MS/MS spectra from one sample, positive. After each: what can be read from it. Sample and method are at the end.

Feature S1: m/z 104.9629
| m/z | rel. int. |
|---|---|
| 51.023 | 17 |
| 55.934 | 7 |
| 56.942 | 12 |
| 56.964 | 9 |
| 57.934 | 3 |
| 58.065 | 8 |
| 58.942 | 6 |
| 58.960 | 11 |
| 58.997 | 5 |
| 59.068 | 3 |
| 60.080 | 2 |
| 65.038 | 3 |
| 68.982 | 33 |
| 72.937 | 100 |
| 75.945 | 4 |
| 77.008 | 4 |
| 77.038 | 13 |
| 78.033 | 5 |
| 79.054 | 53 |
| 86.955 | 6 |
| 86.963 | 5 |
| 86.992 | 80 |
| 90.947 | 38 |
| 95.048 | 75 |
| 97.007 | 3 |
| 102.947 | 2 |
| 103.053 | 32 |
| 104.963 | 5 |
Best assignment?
Precursor loses CH4O to 72.937. Observed at 19.8 min.

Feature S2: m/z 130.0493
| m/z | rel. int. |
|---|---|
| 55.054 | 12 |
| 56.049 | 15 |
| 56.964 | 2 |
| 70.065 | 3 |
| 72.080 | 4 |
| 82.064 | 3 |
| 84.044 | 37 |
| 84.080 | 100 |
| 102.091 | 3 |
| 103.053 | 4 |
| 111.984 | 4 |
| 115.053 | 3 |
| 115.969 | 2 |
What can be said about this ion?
Ion C5H8NO3+, likely [M+H]+ of C5H7NO3; structure open. Some main peaks are unassigned, so the spectrum may be mixed. Observed at 19.8 min.

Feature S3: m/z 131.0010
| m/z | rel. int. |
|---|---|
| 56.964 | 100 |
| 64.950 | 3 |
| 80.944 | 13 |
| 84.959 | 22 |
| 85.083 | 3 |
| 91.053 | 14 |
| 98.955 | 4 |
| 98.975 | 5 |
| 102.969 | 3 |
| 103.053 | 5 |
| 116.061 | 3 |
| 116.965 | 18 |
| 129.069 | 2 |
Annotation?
Likely calcium adduct ion: CaC3H7O3+. (p = 0.85). Observed at 19.8 min.

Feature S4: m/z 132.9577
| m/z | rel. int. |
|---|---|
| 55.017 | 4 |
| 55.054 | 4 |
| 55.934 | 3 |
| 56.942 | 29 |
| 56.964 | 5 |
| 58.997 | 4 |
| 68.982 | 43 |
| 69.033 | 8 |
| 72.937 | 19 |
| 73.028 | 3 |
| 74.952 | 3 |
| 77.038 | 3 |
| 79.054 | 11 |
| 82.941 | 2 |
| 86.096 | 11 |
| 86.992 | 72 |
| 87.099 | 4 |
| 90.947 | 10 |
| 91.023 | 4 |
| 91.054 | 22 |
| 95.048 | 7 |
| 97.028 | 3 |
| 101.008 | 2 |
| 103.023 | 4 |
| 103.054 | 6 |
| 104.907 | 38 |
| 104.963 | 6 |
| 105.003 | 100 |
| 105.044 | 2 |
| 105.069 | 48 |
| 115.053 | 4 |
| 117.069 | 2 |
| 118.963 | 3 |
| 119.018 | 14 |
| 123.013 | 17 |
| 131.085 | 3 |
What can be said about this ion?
Precursor loses C2H4O2 to 72.937. Observed at 19.8 min.

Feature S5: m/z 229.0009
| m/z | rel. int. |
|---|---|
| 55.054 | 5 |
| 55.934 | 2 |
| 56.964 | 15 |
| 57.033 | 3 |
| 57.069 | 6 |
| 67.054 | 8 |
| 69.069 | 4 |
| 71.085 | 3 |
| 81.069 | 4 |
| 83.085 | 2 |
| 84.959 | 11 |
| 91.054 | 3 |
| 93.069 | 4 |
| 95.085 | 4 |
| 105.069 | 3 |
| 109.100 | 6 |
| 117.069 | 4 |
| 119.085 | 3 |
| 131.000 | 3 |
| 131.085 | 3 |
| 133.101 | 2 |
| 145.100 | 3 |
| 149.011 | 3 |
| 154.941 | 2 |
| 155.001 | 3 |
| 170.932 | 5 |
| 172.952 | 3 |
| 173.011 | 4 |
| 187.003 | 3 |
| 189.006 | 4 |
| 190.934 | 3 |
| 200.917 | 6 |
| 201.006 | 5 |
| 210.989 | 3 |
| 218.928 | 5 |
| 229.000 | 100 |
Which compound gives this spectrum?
Likely inorganic or metal-containing ion. A better scan would help confirm this. (p = 0.78). Observed at 19.7 min.

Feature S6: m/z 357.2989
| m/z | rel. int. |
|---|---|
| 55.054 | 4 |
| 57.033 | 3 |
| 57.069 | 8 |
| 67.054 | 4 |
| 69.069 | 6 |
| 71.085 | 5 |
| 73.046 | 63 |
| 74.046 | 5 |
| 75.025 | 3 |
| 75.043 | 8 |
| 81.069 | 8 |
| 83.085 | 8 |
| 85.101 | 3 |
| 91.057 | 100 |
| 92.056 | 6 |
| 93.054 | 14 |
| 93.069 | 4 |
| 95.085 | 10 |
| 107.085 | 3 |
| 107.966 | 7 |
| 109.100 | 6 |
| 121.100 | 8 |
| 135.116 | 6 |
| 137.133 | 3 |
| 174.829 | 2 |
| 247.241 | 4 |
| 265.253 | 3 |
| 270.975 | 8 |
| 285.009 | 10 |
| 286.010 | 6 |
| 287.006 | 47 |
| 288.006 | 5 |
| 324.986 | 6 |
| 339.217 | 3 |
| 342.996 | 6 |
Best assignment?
Best ion formula, uncertain: C21H41O4+. Some main peaks are unassigned, so the spectrum may be mixed. Observed at 19.8 min.

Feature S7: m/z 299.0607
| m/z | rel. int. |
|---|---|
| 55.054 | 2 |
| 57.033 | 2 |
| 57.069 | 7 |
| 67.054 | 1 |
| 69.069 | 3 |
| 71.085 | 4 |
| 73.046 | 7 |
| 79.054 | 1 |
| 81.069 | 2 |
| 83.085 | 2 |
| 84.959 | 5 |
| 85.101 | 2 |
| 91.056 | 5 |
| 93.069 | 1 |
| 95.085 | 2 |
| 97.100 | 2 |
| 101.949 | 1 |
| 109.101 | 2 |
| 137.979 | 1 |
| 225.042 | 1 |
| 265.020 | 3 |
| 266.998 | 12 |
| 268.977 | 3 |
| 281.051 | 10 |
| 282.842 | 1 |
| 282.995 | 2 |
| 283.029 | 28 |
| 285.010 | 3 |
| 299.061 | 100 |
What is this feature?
Small ions: 97.100 C7H13+, 95.085 C7H11+, 85.101 C6H13+, 83.085 C6H11+, 81.069 C6H9+, 71.085 C5H11+, 69.069 C5H9+, 57.069 C4H9+, 57.033 C3H5O+, 55.054 C4H7+. Observed at 19.8 min.

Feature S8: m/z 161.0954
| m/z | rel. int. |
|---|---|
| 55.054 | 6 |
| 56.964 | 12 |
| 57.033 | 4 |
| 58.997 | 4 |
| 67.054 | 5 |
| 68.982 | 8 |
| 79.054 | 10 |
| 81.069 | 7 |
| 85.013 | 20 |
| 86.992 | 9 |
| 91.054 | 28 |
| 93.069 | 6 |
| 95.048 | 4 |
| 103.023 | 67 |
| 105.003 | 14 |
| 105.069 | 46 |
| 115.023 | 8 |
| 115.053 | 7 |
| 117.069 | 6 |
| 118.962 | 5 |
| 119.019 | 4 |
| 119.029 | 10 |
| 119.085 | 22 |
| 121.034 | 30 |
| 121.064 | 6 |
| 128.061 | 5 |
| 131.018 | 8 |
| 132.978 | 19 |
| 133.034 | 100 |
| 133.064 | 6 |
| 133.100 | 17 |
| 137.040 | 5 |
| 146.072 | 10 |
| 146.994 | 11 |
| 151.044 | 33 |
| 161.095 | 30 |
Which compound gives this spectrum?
Ion formula C11H13O+; adduct and structure open. A better scan would help confirm this. Some main peaks are unassigned, so the spectrum may be mixed. Observed at 19.8 min.

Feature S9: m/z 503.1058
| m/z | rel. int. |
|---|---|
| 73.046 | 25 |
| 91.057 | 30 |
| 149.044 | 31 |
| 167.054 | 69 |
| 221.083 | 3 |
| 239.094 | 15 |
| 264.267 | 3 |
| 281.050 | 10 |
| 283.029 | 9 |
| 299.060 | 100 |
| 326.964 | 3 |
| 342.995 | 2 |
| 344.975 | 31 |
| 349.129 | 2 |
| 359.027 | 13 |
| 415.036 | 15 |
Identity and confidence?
Likely siloxane background ion. (p = 0.95). Observed at 19.7 min.

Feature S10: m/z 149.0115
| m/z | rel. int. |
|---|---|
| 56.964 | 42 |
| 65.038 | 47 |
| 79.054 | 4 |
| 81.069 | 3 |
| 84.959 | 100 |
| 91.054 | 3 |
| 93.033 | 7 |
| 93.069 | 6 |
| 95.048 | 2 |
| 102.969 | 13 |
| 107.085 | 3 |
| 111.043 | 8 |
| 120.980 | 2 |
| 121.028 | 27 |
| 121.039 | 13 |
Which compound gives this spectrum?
Precursor loses C2H6O to 102.969. Observed at 19.8 min.

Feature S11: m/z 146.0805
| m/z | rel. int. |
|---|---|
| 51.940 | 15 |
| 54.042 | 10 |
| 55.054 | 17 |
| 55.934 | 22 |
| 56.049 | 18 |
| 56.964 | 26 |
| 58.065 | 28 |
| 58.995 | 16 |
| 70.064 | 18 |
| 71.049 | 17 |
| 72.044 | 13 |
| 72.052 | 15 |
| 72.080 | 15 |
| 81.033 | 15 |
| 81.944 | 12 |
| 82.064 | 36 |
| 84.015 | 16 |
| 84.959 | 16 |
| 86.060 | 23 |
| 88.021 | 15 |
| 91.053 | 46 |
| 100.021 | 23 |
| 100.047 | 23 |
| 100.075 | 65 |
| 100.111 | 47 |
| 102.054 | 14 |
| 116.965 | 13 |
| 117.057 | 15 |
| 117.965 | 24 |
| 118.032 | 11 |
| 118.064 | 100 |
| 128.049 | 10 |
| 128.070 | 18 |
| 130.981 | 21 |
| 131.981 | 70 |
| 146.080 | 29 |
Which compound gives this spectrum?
Best ion formula, uncertain: C6H12NO3+. Some main peaks are unassigned, so the spectrum may be mixed. Observed at 19.8 min.

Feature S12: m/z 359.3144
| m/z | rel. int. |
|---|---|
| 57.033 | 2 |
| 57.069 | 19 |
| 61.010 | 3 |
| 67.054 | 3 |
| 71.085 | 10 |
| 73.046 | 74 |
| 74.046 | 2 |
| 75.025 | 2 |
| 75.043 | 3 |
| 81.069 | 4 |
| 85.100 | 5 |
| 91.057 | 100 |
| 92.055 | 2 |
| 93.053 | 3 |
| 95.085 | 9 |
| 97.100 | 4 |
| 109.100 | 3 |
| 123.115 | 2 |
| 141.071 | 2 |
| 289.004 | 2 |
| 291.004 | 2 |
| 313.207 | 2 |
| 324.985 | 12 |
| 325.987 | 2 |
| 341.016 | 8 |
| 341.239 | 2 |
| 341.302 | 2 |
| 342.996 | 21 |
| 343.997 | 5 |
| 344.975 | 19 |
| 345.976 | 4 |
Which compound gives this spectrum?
Ion formula C21H43O4+; adduct and structure open. Some main peaks are unassigned, so the spectrum may be mixed. Observed at 19.7 min.

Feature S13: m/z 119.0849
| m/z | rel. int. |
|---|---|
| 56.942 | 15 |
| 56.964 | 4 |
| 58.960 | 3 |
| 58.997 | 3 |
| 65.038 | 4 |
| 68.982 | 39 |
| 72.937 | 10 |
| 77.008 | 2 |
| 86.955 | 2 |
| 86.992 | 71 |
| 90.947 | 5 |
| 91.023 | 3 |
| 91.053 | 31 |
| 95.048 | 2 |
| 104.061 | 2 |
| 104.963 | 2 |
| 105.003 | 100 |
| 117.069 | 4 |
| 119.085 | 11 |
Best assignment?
Ion formula C9H11+; adduct and structure open. May be an in-source fragment. Some main peaks are unassigned, so the spectrum may be mixed. Observed at 19.8 min.

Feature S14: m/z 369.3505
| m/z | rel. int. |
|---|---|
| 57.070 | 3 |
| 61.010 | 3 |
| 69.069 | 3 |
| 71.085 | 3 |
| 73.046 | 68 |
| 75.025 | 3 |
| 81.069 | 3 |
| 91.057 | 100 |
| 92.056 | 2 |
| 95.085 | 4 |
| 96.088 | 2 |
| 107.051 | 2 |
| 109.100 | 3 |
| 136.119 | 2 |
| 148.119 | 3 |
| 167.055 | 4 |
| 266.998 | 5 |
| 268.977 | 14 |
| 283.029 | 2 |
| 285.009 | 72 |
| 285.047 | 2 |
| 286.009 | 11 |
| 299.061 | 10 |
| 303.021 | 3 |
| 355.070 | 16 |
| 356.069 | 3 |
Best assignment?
Likely siloxane background ion. (p = 0.95). Observed at 19.8 min.

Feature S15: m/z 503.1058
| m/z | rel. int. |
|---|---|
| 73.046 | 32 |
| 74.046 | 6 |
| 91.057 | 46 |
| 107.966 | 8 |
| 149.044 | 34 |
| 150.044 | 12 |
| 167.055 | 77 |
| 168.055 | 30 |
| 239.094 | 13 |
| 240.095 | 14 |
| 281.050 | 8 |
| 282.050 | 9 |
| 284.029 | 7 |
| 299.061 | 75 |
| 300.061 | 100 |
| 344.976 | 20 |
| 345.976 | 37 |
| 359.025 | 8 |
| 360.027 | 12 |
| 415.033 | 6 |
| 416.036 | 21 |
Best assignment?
Likely siloxane background ion. (p = 0.95). Observed at 19.7 min.

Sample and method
Mass spectrometer: Orbitrap Fusion Lumos
Sample: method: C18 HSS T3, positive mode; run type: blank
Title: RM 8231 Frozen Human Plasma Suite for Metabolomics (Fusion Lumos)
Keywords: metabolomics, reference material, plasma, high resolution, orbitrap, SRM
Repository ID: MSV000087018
